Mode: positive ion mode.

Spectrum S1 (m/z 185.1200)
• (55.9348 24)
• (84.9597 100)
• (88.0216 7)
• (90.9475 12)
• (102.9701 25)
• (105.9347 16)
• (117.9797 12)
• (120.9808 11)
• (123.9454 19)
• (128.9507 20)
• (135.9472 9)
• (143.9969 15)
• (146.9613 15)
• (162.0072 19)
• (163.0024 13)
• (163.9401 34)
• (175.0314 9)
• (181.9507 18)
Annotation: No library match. Formula: undetermined. Eluted at 145 s.

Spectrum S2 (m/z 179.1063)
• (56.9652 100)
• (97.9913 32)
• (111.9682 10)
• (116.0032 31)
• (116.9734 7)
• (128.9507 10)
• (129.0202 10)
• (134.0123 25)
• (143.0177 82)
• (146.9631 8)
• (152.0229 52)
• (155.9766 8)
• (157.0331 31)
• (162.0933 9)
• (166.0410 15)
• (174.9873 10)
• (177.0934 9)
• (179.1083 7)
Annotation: Tentative composition C11H15O2+. Some main peaks are unassigned, so the spectrum may be mixed. Eluted at 144 s.

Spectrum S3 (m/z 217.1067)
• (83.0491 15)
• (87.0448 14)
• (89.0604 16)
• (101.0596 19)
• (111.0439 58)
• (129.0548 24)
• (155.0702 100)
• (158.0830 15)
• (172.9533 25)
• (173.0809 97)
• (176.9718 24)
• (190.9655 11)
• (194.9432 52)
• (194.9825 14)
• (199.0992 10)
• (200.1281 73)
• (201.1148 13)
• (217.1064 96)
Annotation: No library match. Formula: undetermined. Fragments with one fitting formula: 89.0604 C4H9O2+, 87.0448 C4H7O2+. Eluted at 144 s.

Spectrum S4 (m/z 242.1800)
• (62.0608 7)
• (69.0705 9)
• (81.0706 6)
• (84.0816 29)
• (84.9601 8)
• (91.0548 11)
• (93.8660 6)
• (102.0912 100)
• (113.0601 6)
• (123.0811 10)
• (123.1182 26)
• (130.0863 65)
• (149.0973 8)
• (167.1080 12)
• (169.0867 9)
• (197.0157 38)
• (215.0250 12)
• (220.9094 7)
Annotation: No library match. Formula: undetermined. Eluted at 144 s.

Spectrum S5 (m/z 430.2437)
• (81.0699 8) = C6H9+
• (84.0808 7) = C5H10N+ tetrahydropyridinium (piperidine type)
• (99.0439 5) = C5H7O2+
• (102.0913 8) = C5H12NO+
• (115.0389 12) = C5H7O3+ from *C(=O)CCC(=O)OC
• (123.1168 27) = C9H15+
• (124.1203 3)
• (159.0650 27) = C7H11O4+ from *CCOC(=O)CCC(=O)OC
• (176.0916 5) = C7H14NO4+
• (216.1228 100) = C10H18NO4+
• (217.1261 13)
• (242.1383 4)
• (430.2433 26) = precursor
Annotation: [M+H]+ of C21H35NO8, probably COC(=O)CCC(=O)OCCN1C(C)(C)CC(OC(=O)CCC(=O)OC)CC1(C)C. Likely class: Carboxylic acids and derivatives. Confidence 0.78. Eluted at 146 s.
Chance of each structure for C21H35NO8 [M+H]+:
78% COC(=O)CCC(=O)OCCN1C(C)(C)CC(OC(=O)CCC(=O)OC)CC1(C)C
22% not listed

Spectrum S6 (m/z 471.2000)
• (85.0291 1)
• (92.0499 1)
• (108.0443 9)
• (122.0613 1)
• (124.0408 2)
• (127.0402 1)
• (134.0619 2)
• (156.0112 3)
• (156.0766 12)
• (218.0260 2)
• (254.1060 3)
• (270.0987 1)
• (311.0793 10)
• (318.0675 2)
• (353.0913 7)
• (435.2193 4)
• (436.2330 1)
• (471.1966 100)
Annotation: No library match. Formula: undetermined. Fragments with one fitting formula: 92.0499 C6H6N+, 85.0291 C4H5O2+. Eluted at 139 s.

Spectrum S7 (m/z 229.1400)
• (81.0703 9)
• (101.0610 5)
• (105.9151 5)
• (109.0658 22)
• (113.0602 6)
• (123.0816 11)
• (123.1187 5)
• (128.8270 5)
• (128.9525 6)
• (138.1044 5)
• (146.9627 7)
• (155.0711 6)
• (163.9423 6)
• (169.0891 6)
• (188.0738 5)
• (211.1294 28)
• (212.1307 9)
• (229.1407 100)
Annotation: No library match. Formula: undetermined. Precursor loses H2O to 211.1294. Eluted at 142 s.

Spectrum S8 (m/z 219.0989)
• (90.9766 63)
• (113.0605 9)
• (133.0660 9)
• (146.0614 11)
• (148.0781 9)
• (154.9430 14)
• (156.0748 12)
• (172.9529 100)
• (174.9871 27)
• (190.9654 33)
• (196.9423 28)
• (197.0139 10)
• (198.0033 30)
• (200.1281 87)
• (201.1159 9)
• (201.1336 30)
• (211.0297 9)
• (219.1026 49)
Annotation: Composition C11H16NaO3+; not identified further. Another ion of the same compound would help confirm this. Some main peaks are unassigned, so the spectrum may be mixed. Eluted at 144 s.

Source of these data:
Source: Homo sapiens
Acquired on: Q Exactive
Preparation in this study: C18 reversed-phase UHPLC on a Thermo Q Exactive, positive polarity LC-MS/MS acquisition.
Method: C18 RP-UHPLC, positive mode, Q Exactive
Material: blood plasma
Title: ONR HumanStudy
